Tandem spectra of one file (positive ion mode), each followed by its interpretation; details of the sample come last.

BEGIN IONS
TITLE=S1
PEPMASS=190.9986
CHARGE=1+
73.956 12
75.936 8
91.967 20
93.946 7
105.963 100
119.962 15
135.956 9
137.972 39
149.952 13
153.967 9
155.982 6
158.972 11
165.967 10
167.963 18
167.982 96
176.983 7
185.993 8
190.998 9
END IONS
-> Likely inorganic or metal-containing ion. Estimated probability 0.80. RT 14.6 min.

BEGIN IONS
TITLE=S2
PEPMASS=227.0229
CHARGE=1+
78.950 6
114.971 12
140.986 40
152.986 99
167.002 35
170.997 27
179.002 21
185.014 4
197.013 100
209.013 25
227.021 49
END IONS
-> Likely metal adduct ion. Estimated probability 0.79. RT 15.3 min.

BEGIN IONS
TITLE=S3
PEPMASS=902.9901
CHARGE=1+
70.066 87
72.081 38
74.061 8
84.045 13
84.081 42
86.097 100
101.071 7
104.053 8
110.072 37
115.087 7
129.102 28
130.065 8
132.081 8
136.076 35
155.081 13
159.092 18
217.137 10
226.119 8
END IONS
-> Low-mass fragments fit 159.092 C10H11N2+, 155.081 C7H11N2O2+, 136.076 C8H10NO+, 132.081 C9H10N+, 130.065 C9H8N+, 129.102 C6H13N2O+, 115.087 C5H11N2O+, 110.072 C5H8N3+, 101.071 C4H9N2O+, 86.097 C5H12N+, 84.081 C5H10N+, 84.045 C4H6NO+. Formula: undetermined. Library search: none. RT 15.7 min.

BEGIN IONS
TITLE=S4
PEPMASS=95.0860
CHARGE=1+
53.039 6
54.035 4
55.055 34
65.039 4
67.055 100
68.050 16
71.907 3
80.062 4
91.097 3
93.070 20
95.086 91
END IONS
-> Precursor loses C2H4 to 67.055. Low-mass fragments fit 93.070 C7H9+. Formula: undetermined. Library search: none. RT 17.6 min.

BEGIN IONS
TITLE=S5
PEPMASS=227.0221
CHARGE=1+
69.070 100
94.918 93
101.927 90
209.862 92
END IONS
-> Likely inorganic or metal-containing ion. Estimated probability 0.65. RT 17.6 min.

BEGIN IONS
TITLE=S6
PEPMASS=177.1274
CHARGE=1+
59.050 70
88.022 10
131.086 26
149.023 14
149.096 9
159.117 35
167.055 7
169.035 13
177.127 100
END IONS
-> Likely formula C12H16O ([M+H]+, ion C12H17O+). Estimated probability 0.81. RT 17.9 min.
Peak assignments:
m/z 59.050 C3H7O+ (loss of C9H10)
m/z 131.086 C10H11+ (loss of C2H6O)
m/z 149.096 C10H13O+ (loss of C2H4)
m/z 159.117 C12H15+ (loss of H2O)
m/z 177.127 precursor

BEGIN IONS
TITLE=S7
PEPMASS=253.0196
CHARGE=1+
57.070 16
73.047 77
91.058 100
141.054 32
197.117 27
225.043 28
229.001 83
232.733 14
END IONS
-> Probably not a sample metabolite as such: iron adduct ion, FeC7H17O4S+. Estimated probability 0.92. RT 18.0 min.

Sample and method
Species: Synechococcus elongatus
Instrument: Q Exactive HF
Preparation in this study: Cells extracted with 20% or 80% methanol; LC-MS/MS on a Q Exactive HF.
Extract: 20% methanol
Strain: PCC 7942
Genotype: wild type
Study: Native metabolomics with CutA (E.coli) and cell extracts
Keywords: Native metabolomics, CutA
